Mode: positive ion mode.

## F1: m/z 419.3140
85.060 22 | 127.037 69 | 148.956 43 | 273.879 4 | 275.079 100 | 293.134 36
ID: Tentative composition C26H43O4+. A better scan would help confirm this. Some main peaks are unassigned, so the spectrum may be mixed. Observed at 19.1 min.

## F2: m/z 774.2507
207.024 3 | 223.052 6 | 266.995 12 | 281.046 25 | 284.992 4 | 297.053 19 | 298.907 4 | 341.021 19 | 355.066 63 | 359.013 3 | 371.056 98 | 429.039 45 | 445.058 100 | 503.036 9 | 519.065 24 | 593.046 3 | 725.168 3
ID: Reads as siloxane background ion. A better scan would help confirm this. Observed at 19.5 min.

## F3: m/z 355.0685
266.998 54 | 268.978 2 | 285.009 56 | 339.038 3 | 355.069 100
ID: Reads as siloxane background ion. Observed at 20.2 min.

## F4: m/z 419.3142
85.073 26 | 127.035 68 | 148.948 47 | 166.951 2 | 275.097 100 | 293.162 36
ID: Tentative composition C26H43O4+. A better scan would help confirm this. Some main peaks are unassigned, so the spectrum may be mixed. Observed at 19.4 min.

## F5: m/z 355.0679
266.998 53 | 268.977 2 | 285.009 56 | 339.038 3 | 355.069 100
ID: Reads as siloxane background ion. Observed at 20.1 min.

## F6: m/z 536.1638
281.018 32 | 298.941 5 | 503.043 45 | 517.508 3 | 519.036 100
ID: Reads as siloxane background ion. A better scan would help confirm this. Observed at 18.6 min.

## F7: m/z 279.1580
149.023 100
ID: Ion C16H23O4+, likely [M+H]+ of C16H22O4; structure open. Likely class: Benzene and substituted derivatives. A better scan would help confirm this. Observed at 18.6 min.
Possible structures for C16H22O4 [M+H]+ (probability): 0.25 Dibutyl phthalate, CCCCOC(=O)c1ccccc1C(=O)OCCCC; 0.06 Diisobutyl phthalate, CC(C)COC(=O)c1ccccc1C(=O)OCC(C)C; 0.05 Octyl hydrogen phthalate, CCCCCCCCOC(=O)c1ccccc1C(=O)O; 0.64 not listed
Peak formulas, by exact mass: m/z 149.023 C8H5O3+

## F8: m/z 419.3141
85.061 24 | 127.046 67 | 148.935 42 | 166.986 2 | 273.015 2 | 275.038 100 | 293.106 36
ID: Tentative composition C26H43O4+. A better scan would help confirm this. Some main peaks are unassigned, so the spectrum may be mixed. Observed at 19.0 min.

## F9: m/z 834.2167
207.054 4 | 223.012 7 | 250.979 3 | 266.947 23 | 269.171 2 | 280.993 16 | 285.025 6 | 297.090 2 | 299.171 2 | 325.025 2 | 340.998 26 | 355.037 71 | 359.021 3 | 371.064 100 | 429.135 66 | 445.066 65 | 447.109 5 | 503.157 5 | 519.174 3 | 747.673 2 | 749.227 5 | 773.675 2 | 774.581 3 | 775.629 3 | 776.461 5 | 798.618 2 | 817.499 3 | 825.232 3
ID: Reads as siloxane background ion. A better scan would help confirm this. Observed at 19.3 min.

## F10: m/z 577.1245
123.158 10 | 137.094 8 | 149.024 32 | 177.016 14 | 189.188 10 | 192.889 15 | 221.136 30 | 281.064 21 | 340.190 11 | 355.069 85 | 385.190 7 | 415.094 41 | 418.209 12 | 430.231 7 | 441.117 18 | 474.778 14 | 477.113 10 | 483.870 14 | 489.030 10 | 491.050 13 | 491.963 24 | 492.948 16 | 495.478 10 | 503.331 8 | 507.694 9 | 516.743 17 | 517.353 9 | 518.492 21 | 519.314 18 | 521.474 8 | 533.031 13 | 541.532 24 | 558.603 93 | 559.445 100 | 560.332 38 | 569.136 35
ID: Reads as siloxane background ion. A better scan would help confirm this. Observed at 20.3 min.

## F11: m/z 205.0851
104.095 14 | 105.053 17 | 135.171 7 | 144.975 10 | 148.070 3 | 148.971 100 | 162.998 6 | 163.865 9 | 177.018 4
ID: Tentative composition C12H13O3+. A better scan would help confirm this. Some main peaks are unassigned, so the spectrum may be mixed. Observed at 19.8 min.

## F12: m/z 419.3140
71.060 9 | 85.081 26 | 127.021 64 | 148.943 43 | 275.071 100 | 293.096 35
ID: Tentative composition C26H43O4+. A better scan would help confirm this. Some main peaks are unassigned, so the spectrum may be mixed. Observed at 18.6 min.

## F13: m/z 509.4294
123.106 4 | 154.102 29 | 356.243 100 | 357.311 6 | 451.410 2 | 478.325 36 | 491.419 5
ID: Tentative composition C30H57N2O4+. A better scan would help confirm this. Some main peaks are unassigned, so the spectrum may be mixed. Observed at 19.0 min.

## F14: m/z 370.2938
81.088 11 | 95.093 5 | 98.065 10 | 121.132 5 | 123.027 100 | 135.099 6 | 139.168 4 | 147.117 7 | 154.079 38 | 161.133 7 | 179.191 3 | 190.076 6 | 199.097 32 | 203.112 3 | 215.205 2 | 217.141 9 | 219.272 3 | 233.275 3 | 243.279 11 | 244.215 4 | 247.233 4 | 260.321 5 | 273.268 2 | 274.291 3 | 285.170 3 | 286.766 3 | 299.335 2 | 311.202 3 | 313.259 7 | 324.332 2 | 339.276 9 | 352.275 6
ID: Fragments with one fitting formula: 161.133 C12H17+, 147.117 C11H15+. Observed at 19.0 min.

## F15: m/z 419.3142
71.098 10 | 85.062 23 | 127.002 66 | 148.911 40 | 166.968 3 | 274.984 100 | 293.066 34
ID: Tentative composition C26H43O4+. A better scan would help confirm this. Some main peaks are unassigned, so the spectrum may be mixed. Observed at 20.0 min.

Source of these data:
Acquired on: LTQ Velos ETD
Sample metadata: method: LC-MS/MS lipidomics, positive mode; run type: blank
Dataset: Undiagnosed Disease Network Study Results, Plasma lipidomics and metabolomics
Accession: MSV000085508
